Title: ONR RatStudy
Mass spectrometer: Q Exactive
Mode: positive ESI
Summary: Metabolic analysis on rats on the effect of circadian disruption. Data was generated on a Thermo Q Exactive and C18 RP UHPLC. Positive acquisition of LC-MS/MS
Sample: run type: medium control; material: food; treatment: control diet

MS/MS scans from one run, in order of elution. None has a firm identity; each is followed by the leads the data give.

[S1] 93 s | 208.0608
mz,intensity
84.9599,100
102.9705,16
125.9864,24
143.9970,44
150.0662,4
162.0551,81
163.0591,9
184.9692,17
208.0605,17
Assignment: Probably not a sample metabolite as such: calcium adduct ion, CaC4H14N3O4+.

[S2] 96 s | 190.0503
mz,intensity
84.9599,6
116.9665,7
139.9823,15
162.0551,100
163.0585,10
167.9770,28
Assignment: [M+H]+ of C10H7NO3, probably Kynurenic acid, O=C(O)c1cc(=O)c2ccccc2[nH]1. Class: Quinolines and derivatives.
Candidates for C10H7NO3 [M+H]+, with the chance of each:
- 0.83 Kynurenic acid, O=C(O)c1cc(=O)c2ccccc2[nH]1
- 0.17 none of these
Peaks:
- m/z 162.0551 C9H8NO2+ loss of CO

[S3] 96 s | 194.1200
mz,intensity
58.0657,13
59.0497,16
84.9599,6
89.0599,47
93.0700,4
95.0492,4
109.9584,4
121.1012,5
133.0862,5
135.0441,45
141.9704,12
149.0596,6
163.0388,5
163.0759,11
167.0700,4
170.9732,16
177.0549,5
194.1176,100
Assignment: Ion C11H16NO2+, likely [M+H]+ of C11H15NO2; structure open.
Candidates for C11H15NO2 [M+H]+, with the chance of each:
- 0.11 4-[2-(methylamino)propyl]benzoic acid, CNC(C)Cc1ccc(C(=O)O)cc1
- 0.89 none of these
Peaks:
- m/z 58.0657 C3H8N+ loss of C8H8O2
- m/z 59.0497 C3H7O+ loss of C8H9NO
- m/z 93.0700 C7H9+ loss of C4H7NO2
- m/z 95.0492 C6H7O+ loss of C5H9NO
- m/z 121.1012 C9H13+ loss of C2H3NO2
- m/z 135.0441 C8H7O2+ loss of C3H9N
- m/z 149.0596 C9H9O2+ loss of C2H7N
- m/z 163.0759 C10H11O2+ loss of CH5N
- m/z 194.1176 C11H16NO2+ (precursor)

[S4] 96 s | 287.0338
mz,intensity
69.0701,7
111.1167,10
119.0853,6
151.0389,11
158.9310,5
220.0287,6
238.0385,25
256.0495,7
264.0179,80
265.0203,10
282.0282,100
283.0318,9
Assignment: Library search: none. No formula scored well. By mass alone: 69.0701 C5H9+.

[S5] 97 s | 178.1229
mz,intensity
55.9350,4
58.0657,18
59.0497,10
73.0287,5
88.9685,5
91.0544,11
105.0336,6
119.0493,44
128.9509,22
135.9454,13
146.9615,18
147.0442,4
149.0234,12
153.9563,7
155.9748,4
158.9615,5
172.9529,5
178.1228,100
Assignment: Tentatively trimethyl(phenacyl)azanium, C[N+](C)(C)CC(=O)c1ccccc1 (C11H16NO, [M]+).

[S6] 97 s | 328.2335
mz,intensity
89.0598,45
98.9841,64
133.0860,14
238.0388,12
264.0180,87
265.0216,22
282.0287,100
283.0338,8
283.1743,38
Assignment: Ion formula probably C14H34NO7+. This scan alone may not settle the call. Much of the strong signal is not assigned to this ion.

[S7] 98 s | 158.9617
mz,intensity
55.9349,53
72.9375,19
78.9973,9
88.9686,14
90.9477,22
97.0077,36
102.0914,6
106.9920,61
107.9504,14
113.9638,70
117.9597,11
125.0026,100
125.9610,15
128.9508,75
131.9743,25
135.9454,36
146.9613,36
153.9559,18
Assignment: Likely inorganic or metal-containing ion.

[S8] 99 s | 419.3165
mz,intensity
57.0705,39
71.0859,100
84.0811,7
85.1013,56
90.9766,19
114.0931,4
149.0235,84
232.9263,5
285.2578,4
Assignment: Ion C26H43O4+, likely [M+H]+ of C26H42O4; structure open. Class: Benzene and substituted derivatives.
Candidates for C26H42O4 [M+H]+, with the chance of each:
- 0.30 Diisononyl phthalate, CC(C)CCCCCCOC(=O)c1ccccc1C(=O)OCCCCCCC(C)C
- 0.05 Bis(3,5,5-trimethylhexyl) phthalate, CC(CCOC(=O)c1ccccc1C(=O)OCCC(C)CC(C)(C)C)CC(C)(C)C
- 0.03 bis(2,4-dimethylheptyl) benzene-1,2-dicarboxylate, CCCC(C)CC(C)COC(=O)c1ccccc1C(=O)OCC(C)CC(C)CCC
- 0.62 none of these
Peaks:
- m/z 57.0705 C4H9+
- m/z 71.0859 C5H11+
- m/z 85.1013 C6H13+
- m/z 149.0235 C8H5O3+
- m/z 285.2578 C21H33+ loss of C5H10O4

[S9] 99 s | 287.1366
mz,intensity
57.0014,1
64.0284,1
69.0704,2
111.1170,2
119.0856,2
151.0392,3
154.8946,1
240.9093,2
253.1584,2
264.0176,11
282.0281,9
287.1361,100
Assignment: The ion is C14H20N2NaO3+. Another ion of the same compound would help confirm this.

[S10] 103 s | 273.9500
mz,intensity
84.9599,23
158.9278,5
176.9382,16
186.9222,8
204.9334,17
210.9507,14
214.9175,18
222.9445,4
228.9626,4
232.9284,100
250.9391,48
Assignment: Likely inorganic or metal-containing ion.

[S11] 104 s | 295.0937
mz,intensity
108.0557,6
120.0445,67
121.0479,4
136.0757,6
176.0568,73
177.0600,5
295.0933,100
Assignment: The ion is C14H11N6O2+. Class: Pteridines and derivatives.
Candidates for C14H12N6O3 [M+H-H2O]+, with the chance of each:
- 0.30 Pteroic acid, Nc1nc(O)c2nc(CNc3ccc(C(=O)O)cc3)cnc2n1
- 0.70 none of these
Peaks:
- m/z 108.0557 C5H6N3+ loss of C9H5N3O2
- m/z 120.0445 C7H6NO+ loss of C7H5N5O
- m/z 176.0568 C7H6N5O+ loss of C7H5NO
- m/z 295.0933 C14H11N6O2+ (precursor)

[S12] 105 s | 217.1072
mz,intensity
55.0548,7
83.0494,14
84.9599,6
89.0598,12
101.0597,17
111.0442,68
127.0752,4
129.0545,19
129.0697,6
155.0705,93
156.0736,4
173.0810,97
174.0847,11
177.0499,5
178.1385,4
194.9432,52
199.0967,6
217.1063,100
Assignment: [M+H]+ of C10H16O5; a weak lead is Lactone G (AA-DEG), O=C1CCCCC(=O)OCCOCCO1 or something close to it.
Candidates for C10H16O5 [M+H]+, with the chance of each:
- 0.38 Lactone G (AA-DEG), O=C1CCCCC(=O)OCCOCCO1
- 0.62 none of these
Peaks:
- m/z 55.0548 C4H7+ loss of C6H10O5
- m/z 83.0494 C5H7O+ loss of C5H10O4
- m/z 89.0598 C4H9O2+ loss of C6H8O3
- m/z 101.0597 C5H9O2+ loss of C5H8O3
- m/z 111.0442 C6H7O2+ loss of C4H10O3
- m/z 127.0752 C7H11O2+ loss of C3H6O3
- m/z 129.0545 C6H9O3+ loss of C4H8O2
- m/z 155.0705 C8H11O3+ loss of C2H6O2
- m/z 173.0810 C8H13O4+ loss of C2H4O
- m/z 199.0967 C10H15O4+ loss of H2O
- m/z 217.1063 C10H17O5+ (precursor)

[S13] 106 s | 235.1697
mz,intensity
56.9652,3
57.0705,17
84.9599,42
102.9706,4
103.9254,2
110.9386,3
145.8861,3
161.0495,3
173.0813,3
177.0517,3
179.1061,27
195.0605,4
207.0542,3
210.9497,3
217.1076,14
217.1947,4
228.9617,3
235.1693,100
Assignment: The ion is C15H23O2+.

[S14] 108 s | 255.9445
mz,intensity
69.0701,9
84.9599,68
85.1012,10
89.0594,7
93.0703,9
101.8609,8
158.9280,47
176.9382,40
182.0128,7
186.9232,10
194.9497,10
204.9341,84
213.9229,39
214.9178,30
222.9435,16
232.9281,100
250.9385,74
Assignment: Likely inorganic or metal-containing ion.

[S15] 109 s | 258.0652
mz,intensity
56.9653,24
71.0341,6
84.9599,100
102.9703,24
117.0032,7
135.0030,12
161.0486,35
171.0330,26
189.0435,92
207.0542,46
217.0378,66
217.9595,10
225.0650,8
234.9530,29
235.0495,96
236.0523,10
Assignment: Probably not a sample metabolite as such: calcium adduct ion, CaC9H16NO5+.

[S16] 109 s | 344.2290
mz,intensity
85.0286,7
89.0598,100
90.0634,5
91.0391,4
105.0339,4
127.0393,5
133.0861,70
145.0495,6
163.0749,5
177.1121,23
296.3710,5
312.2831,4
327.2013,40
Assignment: Tentatively heptaethylene glycol, OCCOCCOCCOCCOCCOCCOCCO (C14H30O8, [M+NH4]+). Class: Organooxygen compounds.
Candidates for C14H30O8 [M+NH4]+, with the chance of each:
- 0.68 heptaethylene glycol, OCCOCCOCCOCCOCCOCCOCCO
- 0.32 none of these
Peaks:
- m/z 85.0286 C4H5O2+
- m/z 89.0598 C4H9O2+
- m/z 91.0391 C3H7O3+
- m/z 105.0339 C7H5O+
- m/z 127.0393 C6H7O3+
- m/z 133.0861 C6H13O3+
- m/z 145.0495 C6H9O4+ loss of C8H25NO4
- m/z 163.0749 C10H11O2+ loss of C4H23NO6
- m/z 177.1121 C8H17O4+ loss of C6H17NO4
- m/z 327.2013 C14H31O8+ loss of NH3

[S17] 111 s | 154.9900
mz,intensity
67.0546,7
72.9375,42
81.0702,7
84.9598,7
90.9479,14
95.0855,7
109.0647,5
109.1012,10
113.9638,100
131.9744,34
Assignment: Likely inorganic or metal-containing ion.

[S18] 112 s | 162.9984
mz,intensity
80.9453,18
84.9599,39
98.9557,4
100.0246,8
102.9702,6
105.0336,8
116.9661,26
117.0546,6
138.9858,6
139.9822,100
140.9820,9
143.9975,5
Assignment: Likely inorganic or metal-containing ion. This scan alone may not settle the call.

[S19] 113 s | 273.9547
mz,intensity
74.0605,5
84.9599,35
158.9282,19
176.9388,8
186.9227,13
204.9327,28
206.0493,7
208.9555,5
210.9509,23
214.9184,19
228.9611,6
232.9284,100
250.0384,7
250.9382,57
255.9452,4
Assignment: Likely inorganic or metal-containing ion.

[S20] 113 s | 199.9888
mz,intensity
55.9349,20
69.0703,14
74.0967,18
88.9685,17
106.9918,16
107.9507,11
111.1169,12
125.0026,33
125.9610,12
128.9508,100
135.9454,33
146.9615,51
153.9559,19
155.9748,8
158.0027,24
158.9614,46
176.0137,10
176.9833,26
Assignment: Likely inorganic or metal-containing ion.

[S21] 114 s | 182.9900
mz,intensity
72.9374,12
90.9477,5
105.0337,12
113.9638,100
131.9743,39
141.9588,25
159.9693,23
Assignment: Likely inorganic or metal-containing ion.

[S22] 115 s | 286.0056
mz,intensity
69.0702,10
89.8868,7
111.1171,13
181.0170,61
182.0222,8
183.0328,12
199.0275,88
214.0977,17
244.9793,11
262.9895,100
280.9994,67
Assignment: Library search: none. No formula scored well. By mass alone: 69.0702 C5H9+.

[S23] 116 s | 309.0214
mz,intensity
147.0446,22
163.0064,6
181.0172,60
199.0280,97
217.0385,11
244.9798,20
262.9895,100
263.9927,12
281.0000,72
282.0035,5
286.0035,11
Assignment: Probably not a sample metabolite as such: calcium adduct ion, CaC11H13N2O4S+.

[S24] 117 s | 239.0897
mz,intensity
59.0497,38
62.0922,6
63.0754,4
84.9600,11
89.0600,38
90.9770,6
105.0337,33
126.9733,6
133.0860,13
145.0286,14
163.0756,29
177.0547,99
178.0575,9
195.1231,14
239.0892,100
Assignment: The ion is C10H16NaO5+. Another ion of the same compound would help confirm this.
Peaks:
- m/z 59.0497 C3H7O+ loss of C7H9NaO4
- m/z 89.0600 C4H9O2+ loss of C6H7NaO3
- m/z 105.0337 C7H5O+ loss of C3H11NaO4
- m/z 133.0860 C6H13O3+ loss of C4H3NaO2
- m/z 163.0756 C10H11O2+ loss of H5NaO3
- m/z 239.0892 C10H16NaO5+ (precursor)

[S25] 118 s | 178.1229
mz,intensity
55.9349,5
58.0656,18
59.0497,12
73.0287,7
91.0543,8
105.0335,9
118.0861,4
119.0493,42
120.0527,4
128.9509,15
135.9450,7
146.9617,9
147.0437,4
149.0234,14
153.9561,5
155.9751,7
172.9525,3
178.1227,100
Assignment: Tentatively trimethyl(phenacyl)azanium, C[N+](C)(C)CC(=O)c1ccccc1 (C11H16NO, [M]+).
Candidates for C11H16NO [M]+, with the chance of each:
- 0.62 trimethyl(phenacyl)azanium, C[N+](C)(C)CC(=O)c1ccccc1
- 0.38 none of these
Peaks:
- m/z 58.0656 C3H8N+ loss of C8H8O
- m/z 59.0497 C3H7O+ loss of C8H9N
- m/z 91.0543 C7H7+ loss of C4H9NO
- m/z 105.0335 C7H5O+ loss of C4H11N
- m/z 119.0493 C8H7O+ loss of C3H9N
- m/z 178.1227 C11H16NO+ (precursor)
